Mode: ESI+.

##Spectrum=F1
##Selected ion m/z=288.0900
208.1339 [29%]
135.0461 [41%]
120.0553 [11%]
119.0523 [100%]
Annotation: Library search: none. Formula candidates: C12H18NO5S+, score 0.35. Losses from the precursor: SO3 to 208.1339. tR 3.0 min.

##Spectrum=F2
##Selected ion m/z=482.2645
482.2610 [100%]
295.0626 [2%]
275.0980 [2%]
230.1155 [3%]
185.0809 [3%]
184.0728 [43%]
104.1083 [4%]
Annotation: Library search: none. Formula candidates: C27H36N3O5+, score 0.09. Small ions: 104.1083 C5H14NO+. tR 3.1 min.

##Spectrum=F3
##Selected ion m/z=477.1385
302.1103 [17%]
301.1060 [100%] "C17H17O5+"
198.0493 [10%]
197.0460 [88%] "C9H9O5+"
Annotation: C23H25O11+; most likely C23H24O11 as [M+H]+. No structure assigned. Confidence 0.78. tR 3.2 min.

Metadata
Source given for the study: animalia
MS platform: maXis
Preparation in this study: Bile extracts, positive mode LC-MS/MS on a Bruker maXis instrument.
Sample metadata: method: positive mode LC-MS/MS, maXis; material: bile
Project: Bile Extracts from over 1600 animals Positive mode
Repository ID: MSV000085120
